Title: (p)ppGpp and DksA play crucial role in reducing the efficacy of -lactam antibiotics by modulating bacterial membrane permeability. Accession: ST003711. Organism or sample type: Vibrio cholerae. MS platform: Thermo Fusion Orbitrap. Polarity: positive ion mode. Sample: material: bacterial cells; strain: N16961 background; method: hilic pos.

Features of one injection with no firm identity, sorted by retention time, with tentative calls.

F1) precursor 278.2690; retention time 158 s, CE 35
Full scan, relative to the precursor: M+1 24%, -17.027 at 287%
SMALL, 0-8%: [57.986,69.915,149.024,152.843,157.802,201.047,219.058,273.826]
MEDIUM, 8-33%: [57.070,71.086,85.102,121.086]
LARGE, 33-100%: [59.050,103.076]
Tentatively 1-[2-(2-methoxyethoxy)ethoxy]decane, CCCCCCCCCCOCCOCCOC or a related isomer (C15H32O3, [M+NH4]+). (p = 0.52).
Chance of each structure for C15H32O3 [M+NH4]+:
  1-[2-(2-methoxyethoxy)ethoxy]decane, CCCCCCCCCCOCCOCCOC (52%)
  2-(1-decoxypropan-2-yloxy)ethanol, CCCCCCCCCCOCC(C)OCCO (4%)
  not listed (44%)
Assigned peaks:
  121.086 = C5H13O3+ (loss of C10H23N)
  103.076 = C5H11O2+ (loss of C10H25NO)
  85.102 = C6H13+ (loss of C9H23NO3)
  71.086 = C5H11+
  59.050 = C3H7O+
  57.070 = C4H9+

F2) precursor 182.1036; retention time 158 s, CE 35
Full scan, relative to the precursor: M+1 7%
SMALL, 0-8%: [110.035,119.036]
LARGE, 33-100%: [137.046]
Tentative composition C7H12N5O+. (p = 0.68).
Assigned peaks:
  137.046 = C5H5N4O+ (loss of C2H7N)

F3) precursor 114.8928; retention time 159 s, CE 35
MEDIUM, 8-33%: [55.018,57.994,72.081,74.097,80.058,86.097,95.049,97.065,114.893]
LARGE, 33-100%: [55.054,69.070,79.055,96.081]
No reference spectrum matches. No formula scored well. The spectrum may be mixed.

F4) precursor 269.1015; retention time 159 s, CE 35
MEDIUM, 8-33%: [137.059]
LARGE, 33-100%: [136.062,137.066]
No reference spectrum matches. No formula scored well. The spectrum may be mixed.

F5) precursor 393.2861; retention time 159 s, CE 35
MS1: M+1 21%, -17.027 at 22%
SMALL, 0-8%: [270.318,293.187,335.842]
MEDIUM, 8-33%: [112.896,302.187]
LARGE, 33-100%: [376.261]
Tentatively CC(C)(C)C(=O)Nc1cc(NC(=O)C(C)(C)C)cc(NC(=O)C(C)(C)C)c1 or a related isomer (C21H33N3O3, [M+NH4]+). (p = 0.51).
Chance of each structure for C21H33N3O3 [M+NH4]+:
  CC(C)(C)C(=O)Nc1cc(NC(=O)C(C)(C)C)cc(NC(=O)C(C)(C)C)c1 (36%)
  not listed (64%)
Assigned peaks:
  376.261 = C21H34N3O3+ (loss of NH3)
  293.187 = C16H25N2O3+ (loss of C5H12N2)

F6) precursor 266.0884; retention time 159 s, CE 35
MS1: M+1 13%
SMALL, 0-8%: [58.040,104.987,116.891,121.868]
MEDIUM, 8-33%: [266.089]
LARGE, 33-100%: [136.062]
Ion C10H12N5O4+, likely [M+H]+ of C10H11N5O4; structure open. (p = 0.83).
Chance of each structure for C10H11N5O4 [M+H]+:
  5'-dehydroadenosine, Nc1ncnc2c1ncn2C1OC(C=O)C(O)C1O (30%)
  Adenosine dialdehyde, Nc1ncnc2c1ncn2C(C=O)OC(C=O)CO (12%)
  Nc1ncnc2c1ncn2C1OC(CO)C2OOC21 (6%)
  3'-oxo-adenosine, Nc1ncnc2c1ncn2C1OC(CO)C(=O)C1O (5%)
  not listed (47%)
Assigned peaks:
  266.089 = precursor
  136.062 = C5H6N5+ (loss of C5H6O4)

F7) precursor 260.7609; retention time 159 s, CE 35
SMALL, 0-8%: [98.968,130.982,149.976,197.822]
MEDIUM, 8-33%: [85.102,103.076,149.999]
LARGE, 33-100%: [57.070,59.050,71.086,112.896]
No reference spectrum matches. No formula scored well. The spectrum may be mixed.

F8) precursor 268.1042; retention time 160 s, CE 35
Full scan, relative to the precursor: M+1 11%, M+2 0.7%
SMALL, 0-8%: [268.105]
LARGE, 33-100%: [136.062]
[M+H]+ of C10H13N5O4, probably Adenosine, Nc1ncnc2c1ncn2C1OC(CO)C(O)C1O. This scan alone may not settle the call. (p = 0.73).
Chance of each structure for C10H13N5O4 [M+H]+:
  Adenosine, Nc1ncnc2c1ncn2C1OC(CO)C(O)C1O (73%)
  not listed (27%)
Assigned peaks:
  268.105 = precursor
  136.062 = C5H6N5+ protonated adenine

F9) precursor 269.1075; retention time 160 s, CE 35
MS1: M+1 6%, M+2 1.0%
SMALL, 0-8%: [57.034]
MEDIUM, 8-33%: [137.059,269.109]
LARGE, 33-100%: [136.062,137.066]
[M+H]+ of C10H13N5O4, probably Adenosine, Nc1ncnc2c1ncn2C1OC(CO)C(O)C1O. The selected precursor is its M+1 isotope peak. (p = 0.73)

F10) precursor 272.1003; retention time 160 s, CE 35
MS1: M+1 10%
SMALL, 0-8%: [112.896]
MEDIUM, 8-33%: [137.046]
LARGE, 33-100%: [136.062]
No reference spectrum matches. No formula scored well.

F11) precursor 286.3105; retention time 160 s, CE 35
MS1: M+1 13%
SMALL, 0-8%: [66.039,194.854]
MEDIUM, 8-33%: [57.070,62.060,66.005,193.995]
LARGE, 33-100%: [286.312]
Tentatively 2-hexadecoxyethanamine, CCCCCCCCCCCCCCCCOCCN or a related isomer (C18H39NO, [M+H]+).

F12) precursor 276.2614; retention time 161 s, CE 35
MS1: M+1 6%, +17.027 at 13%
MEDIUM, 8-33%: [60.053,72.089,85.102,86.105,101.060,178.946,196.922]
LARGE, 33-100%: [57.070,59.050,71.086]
Ion C16H35O3+, likely [M+H]+ of C16H34O3; structure open. The selected precursor is its M+1 isotope peak. (p = 0.90)

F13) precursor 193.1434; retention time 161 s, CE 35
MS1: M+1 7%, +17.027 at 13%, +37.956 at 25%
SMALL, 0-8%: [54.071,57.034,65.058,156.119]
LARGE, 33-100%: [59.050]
Ion C9H21O4+, likely [M+H]+ of C9H20O4; structure open. (p = 0.72).
Chance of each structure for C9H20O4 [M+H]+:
  2-[2-(2-hydroxypropoxy)propoxy]propan-1-ol, CC(O)COC(C)COC(C)CO (30%)
  CC(CO)OCCCOCCCO (in silico) (3%)
  not listed (67%)
Assigned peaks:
  59.050 = C3H7O+ (loss of C6H14O3)
  57.034 = C3H5O+ (loss of C6H16O3)

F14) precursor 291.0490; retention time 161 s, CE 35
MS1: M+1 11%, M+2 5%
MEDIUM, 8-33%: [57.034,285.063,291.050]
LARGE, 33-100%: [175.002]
Tentative composition C10H12KN4O4+. (p = 0.60).
Chance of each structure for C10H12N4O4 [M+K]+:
  Deoxyinosine, O=c1[nH]cnc2c1ncn2C1CC(O)C(CO)O1 (34%)
  not listed (66%)
Assigned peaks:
  291.050 = precursor
  175.002 = C5H4KN4O+ (loss of C5H8O3)
  57.034 = C3H5O+

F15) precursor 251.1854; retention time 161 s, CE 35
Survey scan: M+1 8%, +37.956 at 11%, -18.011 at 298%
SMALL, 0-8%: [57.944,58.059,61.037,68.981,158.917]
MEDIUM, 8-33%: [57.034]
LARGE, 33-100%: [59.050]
Tentatively Tetrapropylene glycol, CC(O)COC(C)COC(C)COC(C)CO (C12H26O5, [M+H]+). (p = 0.51).
Chance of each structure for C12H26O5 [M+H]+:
  Tetrapropylene glycol, CC(O)COC(C)COC(C)COC(C)CO (51%)
  CC(O)COC(C)COCC(C)OCC(C)O (6%)
  1-[2-[2-(2-hydroxypropoxy)propoxy]propoxy]propan-2-ol, CC(O)COCC(C)OCC(C)OCC(C)O (5%)
  CC(O)COCC(C)OC(C)COCC(C)O (5%)
  3-[3-[3-(3-hydroxypropoxy)propoxy]propoxy]propan-1-ol, OCCCOCCCOCCCOCCCO (5%)
  not listed (28%)
Assigned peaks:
  59.050 = C3H7O+ (loss of C9H20O4)
  57.034 = C3H5O+ (loss of C9H22O4)

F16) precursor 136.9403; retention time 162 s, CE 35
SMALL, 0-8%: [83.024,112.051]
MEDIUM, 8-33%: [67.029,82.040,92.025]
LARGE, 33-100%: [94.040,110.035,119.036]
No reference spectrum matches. No formula scored well. The spectrum may be mixed.

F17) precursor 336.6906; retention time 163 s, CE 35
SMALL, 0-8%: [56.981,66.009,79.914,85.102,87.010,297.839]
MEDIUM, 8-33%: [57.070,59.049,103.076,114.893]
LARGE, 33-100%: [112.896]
Reads as inorganic or metal-containing ion. (p = 0.80)

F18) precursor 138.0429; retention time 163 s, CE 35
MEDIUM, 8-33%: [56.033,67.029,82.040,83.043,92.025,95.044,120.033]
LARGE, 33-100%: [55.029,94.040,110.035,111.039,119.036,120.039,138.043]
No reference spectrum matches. No formula scored well. The spectrum may be mixed.

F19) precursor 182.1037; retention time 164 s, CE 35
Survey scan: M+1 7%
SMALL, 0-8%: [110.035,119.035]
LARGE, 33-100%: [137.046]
Tentative composition C7H12N5O+. (p = 0.68).
Assigned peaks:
  137.046 = C5H5N4O+ (loss of C2H7N)

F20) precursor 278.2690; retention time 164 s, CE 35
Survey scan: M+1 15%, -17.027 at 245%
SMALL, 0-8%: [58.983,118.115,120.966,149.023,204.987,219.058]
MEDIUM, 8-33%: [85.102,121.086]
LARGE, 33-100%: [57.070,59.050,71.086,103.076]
Tentatively 1-[2-(2-methoxyethoxy)ethoxy]decane, CCCCCCCCCCOCCOCCOC or a related isomer (C15H32O3, [M+NH4]+). (p = 0.52).
Chance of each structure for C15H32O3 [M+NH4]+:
  1-[2-(2-methoxyethoxy)ethoxy]decane, CCCCCCCCCCOCCOCCOC (52%)
  2-(1-decoxypropan-2-yloxy)ethanol, CCCCCCCCCCOCC(C)OCCO (4%)
  not listed (44%)
Assigned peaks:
  121.086 = C5H13O3+ (loss of C10H23N)
  103.076 = C5H11O2+ (loss of C10H25NO)
  85.102 = C6H13+ (loss of C9H23NO3)
  71.086 = C5H11+
  59.050 = C3H7O+
  57.070 = C4H9+

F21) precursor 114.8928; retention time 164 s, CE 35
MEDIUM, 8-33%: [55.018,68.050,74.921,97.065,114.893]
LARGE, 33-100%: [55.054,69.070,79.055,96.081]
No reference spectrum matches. No formula scored well.

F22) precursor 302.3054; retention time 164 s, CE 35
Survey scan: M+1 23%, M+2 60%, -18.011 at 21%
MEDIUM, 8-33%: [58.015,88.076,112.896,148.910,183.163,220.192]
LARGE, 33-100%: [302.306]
Tentative composition C18H40NO2+.

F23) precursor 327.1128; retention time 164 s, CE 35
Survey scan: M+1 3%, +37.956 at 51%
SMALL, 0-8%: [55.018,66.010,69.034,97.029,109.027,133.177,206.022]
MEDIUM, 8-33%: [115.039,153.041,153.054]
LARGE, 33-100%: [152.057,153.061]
Tentative composition C12H16N5O6+. The selected precursor is its M+1 isotope peak. (p = 0.70)

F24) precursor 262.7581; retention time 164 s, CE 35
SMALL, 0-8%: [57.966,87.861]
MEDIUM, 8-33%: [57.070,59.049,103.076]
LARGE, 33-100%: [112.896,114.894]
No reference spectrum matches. No formula scored well.

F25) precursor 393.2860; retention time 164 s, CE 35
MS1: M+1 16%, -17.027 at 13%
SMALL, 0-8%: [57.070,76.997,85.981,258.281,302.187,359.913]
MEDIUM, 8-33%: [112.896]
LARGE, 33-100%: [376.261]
Tentatively CC(C)(C)C(=O)Nc1cc(NC(=O)C(C)(C)C)cc(NC(=O)C(C)(C)C)c1 or a related isomer (C21H33N3O3, [M+NH4]+). Class: Benzene and substituted derivatives. (p = 0.51).
Chance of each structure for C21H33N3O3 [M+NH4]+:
  CC(C)(C)C(=O)Nc1cc(NC(=O)C(C)(C)C)cc(NC(=O)C(C)(C)C)c1 (36%)
  not listed (64%)
Assigned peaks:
  376.261 = C21H34N3O3+ (loss of NH3)
  57.070 = C4H9+

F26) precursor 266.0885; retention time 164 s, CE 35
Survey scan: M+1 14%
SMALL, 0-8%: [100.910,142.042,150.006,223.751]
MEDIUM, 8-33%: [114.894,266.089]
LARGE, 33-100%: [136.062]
Ion C10H12N5O4+, likely [M+H]+ of C10H11N5O4; structure open. (p = 0.74).
Chance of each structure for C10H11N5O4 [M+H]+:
  5'-dehydroadenosine, Nc1ncnc2c1ncn2C1OC(C=O)C(O)C1O (44%)
  Adenosine dialdehyde, Nc1ncnc2c1ncn2C(C=O)OC(C=O)CO (11%)
  Nc1ncnc2c1ncn2C1OC(CO)C2OOC21 (4%)
  not listed (41%)
Assigned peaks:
  266.089 = precursor
  136.062 = C5H6N5+ (loss of C5H6O4)

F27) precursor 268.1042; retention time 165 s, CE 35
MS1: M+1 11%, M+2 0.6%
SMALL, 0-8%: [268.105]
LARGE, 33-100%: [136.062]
[M+H]+ of C10H13N5O4, probably Adenosine, Nc1ncnc2c1ncn2C1OC(CO)C(O)C1O. This scan alone may not settle the call. (p = 0.73).
Chance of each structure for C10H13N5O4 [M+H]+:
  Adenosine, Nc1ncnc2c1ncn2C1OC(CO)C(O)C1O (73%)
  not listed (27%)
Assigned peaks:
  268.105 = precursor
  136.062 = C5H6N5+ protonated adenine

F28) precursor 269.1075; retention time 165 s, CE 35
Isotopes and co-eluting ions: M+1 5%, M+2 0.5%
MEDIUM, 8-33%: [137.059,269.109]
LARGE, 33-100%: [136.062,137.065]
[M+H]+ of C10H13N5O4, probably Adenosine, Nc1ncnc2c1ncn2C1OC(CO)C(O)C1O. The selected precursor is its M+1 isotope peak. (p = 0.73)

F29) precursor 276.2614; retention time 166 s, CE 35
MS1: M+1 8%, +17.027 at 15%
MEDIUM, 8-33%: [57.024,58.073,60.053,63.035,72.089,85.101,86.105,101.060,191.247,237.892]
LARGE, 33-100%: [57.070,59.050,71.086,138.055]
Ion C16H35O3+, likely [M+H]+ of C16H34O3; structure open. The selected precursor is its M+1 isotope peak. (p = 0.91)
